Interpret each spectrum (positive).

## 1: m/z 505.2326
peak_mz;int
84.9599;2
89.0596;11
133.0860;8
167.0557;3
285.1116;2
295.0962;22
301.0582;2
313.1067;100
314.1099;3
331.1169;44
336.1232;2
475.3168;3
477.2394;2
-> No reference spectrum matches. No formula scored well. By mass alone: 133.0860 C6H13O3+, 89.0596 C4H9O2+. RT 5.0 min.

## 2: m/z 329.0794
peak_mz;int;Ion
50.0632;3;
53.9552;2;
69.8926;3;
72.8762;2;
89.9713;4;
129.1536;3;
184.7807;3;
267.0801;3;
283.0754;17;C20H11O2+
285.0896;5;
294.3394;4;
301.0856;100;C20H13O3+
302.0892;6;
311.0686;6;
312.0706;3;
319.0964;52;
329.0797;59;precursor
-> Best ion formula, uncertain: C21H13O4+. RT 5.9 min.

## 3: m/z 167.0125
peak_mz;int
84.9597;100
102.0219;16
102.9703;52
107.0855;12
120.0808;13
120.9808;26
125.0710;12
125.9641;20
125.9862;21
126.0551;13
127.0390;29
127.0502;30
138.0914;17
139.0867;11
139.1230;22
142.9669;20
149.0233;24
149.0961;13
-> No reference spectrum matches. No formula scored well. RT 8.2 min.

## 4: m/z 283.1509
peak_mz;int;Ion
130.0653;36;
132.0809;4;
170.0601;7;
177.0885;100;C9H14NaO2+
178.0922;4;
197.0125;3;
207.0992;12;C10H16NaO3+
237.1023;4;
238.1063;2;
243.0534;10;
243.0880;8;
243.1128;6;
253.1414;3;
-> Best ion formula, uncertain: C13H24NaO5+. This spectrum alone may not be enough to confirm it. RT 8.9 min.

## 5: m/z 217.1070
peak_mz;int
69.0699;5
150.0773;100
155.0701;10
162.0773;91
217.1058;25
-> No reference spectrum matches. No formula scored well. By mass alone: 162.0773 C7H8N5+, 155.0701 C8H11O3+, 150.0773 C6H8N5+, 69.0699 C5H9+. RT 5.3 min.

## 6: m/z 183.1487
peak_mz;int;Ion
70.0651;12;C4H8N+
86.0963;1;
127.0865;4;C6H11N2O+
138.1276;47;C9H16N+
139.1309;2;
155.1179;1;
155.1541;29;C9H19N2+
156.1575;2;
165.0882;1;
183.1490;100;precursor
-> C10H19N2O+; most likely C10H18N2O as [M+H]+. No structure assigned. Class: Carboxylic acids and derivatives. RT 5.1 min.

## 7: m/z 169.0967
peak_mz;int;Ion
70.0652;25;C4H8N+ pyrrolinium (proline/pyrrolidine immonium)
72.0443;1;
96.0807;1;
98.0600;2;C5H8NO+
124.0757;1;
124.1121;1;
127.0503;2;C5H7N2O2+
128.9507;14;
141.0657;1;
141.1022;4;C7H13N2O+
141.1386;2;
146.9613;2;
152.0705;1;
169.0970;100;precursor
-> [M+H]+ of C8H12N2O2, probably Cyclo(-Ala-Pro), CC1N=C(O)C2CCCN2C1=O. Class: Carboxylic acids and derivatives. RT 5.9 min.
Possible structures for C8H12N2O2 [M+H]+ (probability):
Cyclo(-Ala-Pro), CC1N=C(O)C2CCCN2C1=O, p=0.71
something else, p=0.29

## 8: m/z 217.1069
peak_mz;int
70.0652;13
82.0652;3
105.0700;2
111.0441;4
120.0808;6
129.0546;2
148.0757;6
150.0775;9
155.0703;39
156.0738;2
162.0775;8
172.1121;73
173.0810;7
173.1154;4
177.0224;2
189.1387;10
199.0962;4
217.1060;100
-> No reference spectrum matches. No formula scored well. By mass alone: 173.0810 C8H13O4+, 162.0775 C7H8N5+, 155.0703 C8H11O3+, 150.0775 C6H8N5+, 120.0808 C8H10N+, 111.0441 C6H7O2+, 70.0652 C4H8N+. Often a marker: 70.0652 (proline immonium); isomers are possible. RT 6.8 min.

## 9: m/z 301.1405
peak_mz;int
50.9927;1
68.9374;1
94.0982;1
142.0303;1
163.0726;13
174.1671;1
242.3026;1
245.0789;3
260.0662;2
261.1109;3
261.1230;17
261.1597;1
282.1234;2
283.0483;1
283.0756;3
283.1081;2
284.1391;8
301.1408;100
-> Best ion formula, uncertain: C16H22NaO4+. This scan alone may not settle the call. RT 7.0 min.

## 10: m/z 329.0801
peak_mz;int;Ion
283.0749;18;C20H11O2+
301.0857;100;C20H13O3+
302.0891;7;
319.0959;43;
329.0804;21;precursor
-> Best ion formula, uncertain: C21H13O4+. RT 6.7 min.

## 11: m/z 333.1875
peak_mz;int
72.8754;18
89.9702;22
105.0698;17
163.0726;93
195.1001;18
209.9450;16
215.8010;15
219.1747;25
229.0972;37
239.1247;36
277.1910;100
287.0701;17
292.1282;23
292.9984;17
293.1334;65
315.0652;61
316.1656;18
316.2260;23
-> Best ion formula, uncertain: C12H25N6O5+. This spectrum alone may not be enough to confirm it. RT 8.9 min.

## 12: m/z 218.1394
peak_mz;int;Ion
69.0699;5;C5H9+
70.0651;9;C4H8N+
120.0807;6;C8H10N+
148.0757;2;
150.0774;100;C6H8N5+
151.0803;3;
155.0702;21;
156.0737;4;
162.0773;92;C7H8N5+
163.0806;4;
172.1120;35;
173.0806;3;
173.1154;10;
177.0070;2;
189.1386;5;
191.0588;3;
218.1396;78;precursor
-> C11H16N5+; most likely C11H15N5 as [M+H]+. No structure assigned. This scan alone may not settle the call. RT 5.9 min.
Possible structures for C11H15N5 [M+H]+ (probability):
9-methyl-N-(3-methylbut-2-enyl)purin-6-amine, CC(C)=CCNc1ncnc2c1ncn2C, p=0.36
CC(C)=CCNc1ncnc2c1cnn2C, p=0.09
7-methyl-N-(3-methylbut-2-enyl)purin-6-amine, CC(C)=CCNc1ncnc2ncn(C)c12, p=0.04
N-methyl-N-(3-methylbut-2-enyl)-7H-purin-6-amine, CC(C)=CCN(C)c1ncnc2nc[nH]c12, p=0.03
something else, p=0.48

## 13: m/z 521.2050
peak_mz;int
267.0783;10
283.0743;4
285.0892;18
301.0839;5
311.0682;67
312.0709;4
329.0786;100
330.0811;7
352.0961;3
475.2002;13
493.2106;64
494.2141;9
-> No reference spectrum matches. No formula scored well. Mass differences fit CO to 493.2106, CH2O2 to 475.2002. RT 5.7 min.

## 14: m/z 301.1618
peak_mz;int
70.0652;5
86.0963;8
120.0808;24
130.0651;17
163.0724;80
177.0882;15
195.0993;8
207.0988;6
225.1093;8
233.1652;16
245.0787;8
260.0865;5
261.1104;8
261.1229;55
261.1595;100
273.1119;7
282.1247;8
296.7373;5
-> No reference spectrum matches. No formula scored well. By mass alone: 130.0651 C9H8N+, 120.0808 C8H10N+, 86.0963 C5H12N+. Often a marker: 130.0651 (indole methylene), 120.0808 (phenylalanine immonium); isomers are possible. RT 8.8 min.

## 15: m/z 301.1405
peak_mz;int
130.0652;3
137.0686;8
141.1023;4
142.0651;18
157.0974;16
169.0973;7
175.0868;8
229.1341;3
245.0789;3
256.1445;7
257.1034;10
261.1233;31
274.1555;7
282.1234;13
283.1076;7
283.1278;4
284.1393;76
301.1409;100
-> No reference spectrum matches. No formula scored well. By mass alone: 169.0973 C8H13N2O2+, 157.0974 C7H13N2O2+, 142.0651 C10H8N+, 141.1023 C7H13N2O+. RT 5.6 min.

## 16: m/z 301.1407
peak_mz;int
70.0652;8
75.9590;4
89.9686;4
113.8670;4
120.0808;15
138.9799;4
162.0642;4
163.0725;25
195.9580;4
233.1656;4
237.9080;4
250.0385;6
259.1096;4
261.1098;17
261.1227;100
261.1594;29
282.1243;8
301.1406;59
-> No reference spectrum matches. No formula scored well. By mass alone: 120.0808 C8H10N+, 70.0652 C4H8N+. RT 8.0 min.

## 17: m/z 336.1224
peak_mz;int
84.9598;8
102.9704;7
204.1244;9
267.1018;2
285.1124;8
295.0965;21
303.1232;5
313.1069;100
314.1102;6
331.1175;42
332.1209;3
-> Reads as calcium adduct ion (CaC14H22N3O4+). RT 5.7 min.

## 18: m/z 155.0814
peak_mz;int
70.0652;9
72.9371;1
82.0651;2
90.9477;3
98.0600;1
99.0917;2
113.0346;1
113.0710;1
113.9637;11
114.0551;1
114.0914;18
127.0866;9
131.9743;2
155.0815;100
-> Ion formula C7H11N2O2+; adduct and structure open. RT 7.8 min.

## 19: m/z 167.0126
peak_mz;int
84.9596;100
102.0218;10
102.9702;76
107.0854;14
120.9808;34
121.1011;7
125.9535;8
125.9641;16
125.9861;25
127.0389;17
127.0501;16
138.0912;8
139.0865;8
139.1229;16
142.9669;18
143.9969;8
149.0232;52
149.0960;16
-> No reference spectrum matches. No formula scored well. RT 8.9 min.

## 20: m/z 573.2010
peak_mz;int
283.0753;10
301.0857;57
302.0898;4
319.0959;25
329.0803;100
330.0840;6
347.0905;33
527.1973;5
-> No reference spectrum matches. Formula candidates: C35H29N2O6+ (92% of fragment height). Assuming C35H29N2O6+: assigned ions: 527.1973 C34H27N2O4+, 347.0905 C21H15O5+, 329.0803 C21H13O4+, 319.0959 C20H15O4+, 301.0857 C20H13O3+, 283.0753 C20H11O2+. RT 6.7 min.

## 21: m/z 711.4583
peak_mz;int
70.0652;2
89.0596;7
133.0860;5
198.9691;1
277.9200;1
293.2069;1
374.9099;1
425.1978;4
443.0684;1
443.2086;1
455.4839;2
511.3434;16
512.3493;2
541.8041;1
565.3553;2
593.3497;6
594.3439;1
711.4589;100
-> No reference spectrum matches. No formula scored well. By mass alone: 133.0860 C6H13O3+, 89.0596 C4H9O2+, 70.0652 C4H8N+. Often a marker: 133.0860 (polyethylene glycol unit), 89.0596 (polyethylene glycol unit); isomers are possible. RT 9.0 min.

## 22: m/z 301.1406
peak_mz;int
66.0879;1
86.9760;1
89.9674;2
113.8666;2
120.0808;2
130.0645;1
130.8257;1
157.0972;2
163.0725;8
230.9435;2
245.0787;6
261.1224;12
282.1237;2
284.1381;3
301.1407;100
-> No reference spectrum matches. Formula candidates: C14H17N6O2+ (58% of fragment height). Mass differences fit C4H8 to 245.0787. By mass alone: 157.0972 C7H13N2O2+, 120.0808 C8H10N+. Often a marker: 120.0808 (phenylalanine immonium); isomers are possible. RT 6.6 min.

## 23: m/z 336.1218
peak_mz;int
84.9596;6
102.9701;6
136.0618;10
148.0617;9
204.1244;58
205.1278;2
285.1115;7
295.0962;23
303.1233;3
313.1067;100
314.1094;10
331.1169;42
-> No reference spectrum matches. No formula scored well. By mass alone: 148.0617 C6H6N5+, 136.0618 C5H6N5+. RT 5.4 min.

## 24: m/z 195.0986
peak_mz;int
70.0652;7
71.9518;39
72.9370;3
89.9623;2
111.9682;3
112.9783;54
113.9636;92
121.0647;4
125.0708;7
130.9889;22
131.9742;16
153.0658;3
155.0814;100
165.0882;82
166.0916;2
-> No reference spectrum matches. No formula scored well. Mass differences fit CH2O to 165.0882. By mass alone: 155.0814 C7H11N2O2+, 125.0708 C6H9N2O+, 70.0652 C4H8N+. RT 6.3 min.

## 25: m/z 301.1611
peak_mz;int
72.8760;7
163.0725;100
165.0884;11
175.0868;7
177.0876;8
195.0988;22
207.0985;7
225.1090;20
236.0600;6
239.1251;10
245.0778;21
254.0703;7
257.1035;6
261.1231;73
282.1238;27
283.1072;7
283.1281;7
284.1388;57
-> Best ion formula, uncertain: C11H21N6O4+. This scan alone may not settle the call. RT 6.2 min.

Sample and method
Organism or sample type: Micromonospora chokoriensis
Acquired on: Q Exactive
Preparation in this study: Bligh and Dyer liquid-liquid extraction of agar-grown cultures; dried lower layer reconstituted in methanol; LC-MS/MS on Q Exactive.
Run details: medium: A1 agar; extract: Bligh and Dyer extraction, lower layer, methanol reconstituted; method: Q Exactive
Dataset: Micromonospora DesFerrioxamines
Keywords: Micromonospora, Desferrioxamine, Ferrioxamine
